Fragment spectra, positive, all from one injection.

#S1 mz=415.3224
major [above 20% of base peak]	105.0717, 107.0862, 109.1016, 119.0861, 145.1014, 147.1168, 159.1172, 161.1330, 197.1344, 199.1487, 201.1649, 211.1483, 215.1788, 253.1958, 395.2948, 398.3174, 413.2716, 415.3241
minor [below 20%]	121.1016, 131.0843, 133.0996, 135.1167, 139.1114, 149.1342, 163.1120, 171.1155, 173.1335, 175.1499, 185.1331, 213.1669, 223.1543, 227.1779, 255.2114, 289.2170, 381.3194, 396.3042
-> Composition C27H43O3+; not identified further. Retention 378 s.
Peaks: m/z 105.0717 C8H9+ | m/z 107.0862 C8H11+ | m/z 109.1016 C8H13+ | m/z 119.0861 C9H11+ | m/z 121.1016 C9H13+ | m/z 131.0843 C10H11+ | m/z 135.1167 C10H15+ | m/z 139.1114 C9H15O+ | m/z 145.1014 C11H13+ | m/z 147.1168 C11H15+ | m/z 149.1342 C11H17+ | m/z 159.1172 C12H15+ | m/z 161.1330 C12H17+ | m/z 163.1120 C11H15O+ | m/z 171.1155 C13H15+ | m/z 173.1335 C13H17+ | m/z 175.1499 C13H19+ | m/z 185.1331 C14H17+ | m/z 197.1344 C15H17+ | m/z 199.1487 C15H19+ | m/z 201.1649 C15H21+ | m/z 211.1483 C16H19+ | m/z 213.1669 C16H21+ | m/z 215.1788 C16H23+ | m/z 227.1779 C17H23+ | m/z 253.1958 C19H25+ | m/z 255.2114 C19H27+ | m/z 289.2170 C19H29O2+ | m/z 415.3241 C27H43O3+ precursor

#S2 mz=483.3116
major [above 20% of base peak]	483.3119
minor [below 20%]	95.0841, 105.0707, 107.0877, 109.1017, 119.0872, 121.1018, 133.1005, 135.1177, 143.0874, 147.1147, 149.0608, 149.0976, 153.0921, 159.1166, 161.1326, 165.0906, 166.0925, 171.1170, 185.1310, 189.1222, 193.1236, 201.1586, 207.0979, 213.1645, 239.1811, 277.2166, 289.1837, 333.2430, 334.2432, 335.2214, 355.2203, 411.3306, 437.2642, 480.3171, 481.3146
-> Fragments with one fitting formula: 107.0877 C8H11+. Retention 408 s.

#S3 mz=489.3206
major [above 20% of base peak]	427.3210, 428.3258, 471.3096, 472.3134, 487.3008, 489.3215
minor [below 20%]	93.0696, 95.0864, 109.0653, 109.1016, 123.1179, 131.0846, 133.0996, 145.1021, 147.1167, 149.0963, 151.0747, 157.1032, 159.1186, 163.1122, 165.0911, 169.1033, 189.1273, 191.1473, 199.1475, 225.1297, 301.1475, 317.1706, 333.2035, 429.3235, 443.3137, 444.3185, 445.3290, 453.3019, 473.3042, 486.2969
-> Ion formula probably C27H46NaO6+. Retention 364 s.
Peaks: m/z 95.0864 C7H11+ | m/z 109.0653 C7H9O+ | m/z 109.1016 C8H13+ | m/z 123.1179 C9H15+ | m/z 145.1021 C11H13+ | m/z 149.0963 C10H13O+ | m/z 157.1032 C12H13+ | m/z 159.1186 C12H15+ | m/z 163.1122 C11H15O+ | m/z 165.0911 C10H13O2+ | m/z 169.1033 C13H13+ | m/z 225.1297 C16H17O+ | m/z 317.1706 C17H26NaO4+ | m/z 427.3210 C26H44NaO3+ loss of CH2O3 | m/z 443.3137 C26H44NaO4+ loss of CH2O2 | m/z 445.3290 C26H46NaO4+ loss of CO2 | m/z 471.3096 C27H44NaO5+ loss of H2O | m/z 489.3215 C27H46NaO6+ precursor

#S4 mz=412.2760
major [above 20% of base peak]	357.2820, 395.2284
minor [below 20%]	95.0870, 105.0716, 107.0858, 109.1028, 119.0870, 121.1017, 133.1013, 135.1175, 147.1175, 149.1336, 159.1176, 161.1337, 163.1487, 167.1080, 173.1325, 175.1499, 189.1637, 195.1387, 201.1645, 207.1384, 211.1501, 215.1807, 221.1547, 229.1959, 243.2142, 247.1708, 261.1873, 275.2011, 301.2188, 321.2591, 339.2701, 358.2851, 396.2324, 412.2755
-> Fragments with one fitting formula: 149.1336 C11H17+, 109.1028 C8H13+. Retention 392 s.

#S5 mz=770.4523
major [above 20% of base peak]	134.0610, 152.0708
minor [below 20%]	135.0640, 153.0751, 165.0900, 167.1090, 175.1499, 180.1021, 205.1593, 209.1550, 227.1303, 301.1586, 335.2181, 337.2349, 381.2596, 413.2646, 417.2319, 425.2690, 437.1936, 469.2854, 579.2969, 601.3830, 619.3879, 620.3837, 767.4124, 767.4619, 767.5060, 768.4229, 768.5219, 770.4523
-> Ion formula probably C43H64NO11+. Retention 379 s.
Peaks: m/z 134.0610 C8H8NO+ | m/z 152.0708 C8H10NO2+ | m/z 619.3879 C35H55O9+ | m/z 770.4523 C43H64NO11+ precursor
Structure candidates for C43H63NO11 [M+H]+, most likely first: CNc1ccccc1C(=O)OC1CC2(C)C(O)CC3(C)C4(C)CCC5C(C)(CO)C(OC6OCC(O)C(O)C6O)CCC5(C)C4CC4OC43C2CC1(C)C=O: 45% | other: 55%

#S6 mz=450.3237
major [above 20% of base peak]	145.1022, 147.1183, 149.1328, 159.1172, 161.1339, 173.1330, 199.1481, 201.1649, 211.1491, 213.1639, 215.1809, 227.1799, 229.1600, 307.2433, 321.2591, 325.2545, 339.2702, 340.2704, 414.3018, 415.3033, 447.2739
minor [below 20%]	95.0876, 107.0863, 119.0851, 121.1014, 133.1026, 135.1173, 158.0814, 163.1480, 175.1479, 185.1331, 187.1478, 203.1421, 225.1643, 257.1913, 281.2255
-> Likely Glycoursodeoxycholic acid, CC(CCC(=O)NCC(=O)O)C1CCC2C3C(O)CC4CC(O)CCC4(C)C3CCC12C (C26H43NO5, [M+H]+). Class: Steroids and steroid derivatives. Retention 357 s.
Peaks: m/z 95.0876 C7H11+ | m/z 107.0863 C8H11+ | m/z 119.0851 C9H11+ | m/z 121.1014 C9H13+ | m/z 133.1026 C10H13+ | m/z 135.1173 C10H15+ | m/z 145.1022 C11H13+ | m/z 147.1183 C11H15+ | m/z 149.1328 C11H17+ | m/z 158.0814 C7H12NO3+ | m/z 159.1172 C12H15+ | m/z 161.1339 C12H17+ | m/z 163.1480 C12H19+ | m/z 173.1330 C13H17+ | m/z 175.1479 C13H19+ | m/z 185.1331 C14H17+ | m/z 187.1478 C14H19+ | m/z 199.1481 C15H19+ | m/z 201.1649 C15H21+ | m/z 203.1421 C14H19O+ | m/z 211.1491 C16H19+ | m/z 213.1639 C16H21+ | m/z 215.1809 C16H23+ | m/z 225.1643 C17H21+ | m/z 227.1799 C17H23+ | m/z 229.1600 C16H21O+ | m/z 257.1913 C18H25O+ | m/z 307.2433 C23H31+ | m/z 321.2591 C24H33+ | m/z 325.2545 C23H33O+ | m/z 339.2702 C24H35O+ | m/z 414.3018 C26H40NO3+ loss of 2 H2O
Structure candidates for C26H43NO5 [M+H]+, most likely first: Glycoursodeoxycholic acid, CC(CCC(=O)NCC(=O)O)C1CCC2C3C(O)CC4CC(O)CCC4(C)C3CCC12C: 80% | glycodeoxycholic acid, CC(CCC(=O)NCC(=O)O)C1CCC2C3CCC4CC(O)CCC4(C)C3CC(O)C12C: 3% | other: 17%

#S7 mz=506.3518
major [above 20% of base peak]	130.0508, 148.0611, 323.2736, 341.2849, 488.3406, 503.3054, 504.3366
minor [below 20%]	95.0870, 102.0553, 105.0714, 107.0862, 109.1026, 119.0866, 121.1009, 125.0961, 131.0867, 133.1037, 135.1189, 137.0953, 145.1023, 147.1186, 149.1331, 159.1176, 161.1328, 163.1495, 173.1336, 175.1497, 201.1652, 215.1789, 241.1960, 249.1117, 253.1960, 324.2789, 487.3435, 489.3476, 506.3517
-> C29H48NO6+; most likely C29H47NO6 as [M+H]+. No structure assigned. Class: Steroids and steroid derivatives. Retention 389 s.
Peaks: m/z 95.0870 C7H11+ | m/z 102.0553 C4H8NO2+ | m/z 105.0714 C8H9+ | m/z 107.0862 C8H11+ | m/z 109.1026 C8H13+ | m/z 119.0866 C9H11+ | m/z 121.1009 C9H13+ | m/z 125.0961 C8H13O+ | m/z 130.0508 C5H8NO3+ | m/z 131.0867 C10H11+ | m/z 135.1189 C10H15+ | m/z 137.0953 C9H13O+ | m/z 145.1023 C11H13+ | m/z 147.1186 C11H15+ | m/z 148.0611 C5H10NO4+ | m/z 149.1331 C11H17+ | m/z 159.1176 C12H15+ | m/z 161.1328 C12H17+ | m/z 163.1495 C12H19+ | m/z 173.1336 C13H17+ | m/z 175.1497 C13H19+ | m/z 201.1652 C15H21+ | m/z 215.1789 C16H23+ | m/z 241.1960 C18H25+ | m/z 249.1117 C14H17O4+ | m/z 253.1960 C19H25+ | m/z 323.2736 C24H35+ | m/z 341.2849 C24H37O+ | m/z 488.3406 C29H46NO5+ loss of H2O | m/z 506.3517 C29H48NO6+ precursor
Structure candidates for C29H47NO6 [M+H]+, most likely first: glutamylolithocholic acid, CC(CCC(=O)NC(CCC(=O)O)C(=O)O)C1CCC2C3CCC4CC(O)CCC4(C)C3CCC12C: 44% | CC(CCC(=O)O)C1CCC2C3CCC4CC(OC(=O)CCC(N)C(=O)O)CCC4(C)C3CCC12C: 3% | other: 53%

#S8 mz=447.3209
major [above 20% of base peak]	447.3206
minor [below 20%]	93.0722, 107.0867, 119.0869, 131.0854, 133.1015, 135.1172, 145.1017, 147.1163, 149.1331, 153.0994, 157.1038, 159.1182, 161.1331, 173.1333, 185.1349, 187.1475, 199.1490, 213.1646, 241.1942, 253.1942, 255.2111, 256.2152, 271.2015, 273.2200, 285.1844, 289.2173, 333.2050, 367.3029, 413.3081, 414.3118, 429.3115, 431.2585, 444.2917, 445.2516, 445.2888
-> Losses from the precursor: H2O to 429.3115. Fragments with one fitting formula: 107.0867 C8H11+. Retention 364 s.

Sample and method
Organism or sample type: Homo sapiens
Acquired on: maXis
Study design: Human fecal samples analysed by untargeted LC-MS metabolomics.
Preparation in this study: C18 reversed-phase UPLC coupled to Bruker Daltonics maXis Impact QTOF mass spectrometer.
Method: C18 reversed-phase UPLC, Bruker maXis Impact QTOF
Material: feces
Study: ONR - Human- QTOF
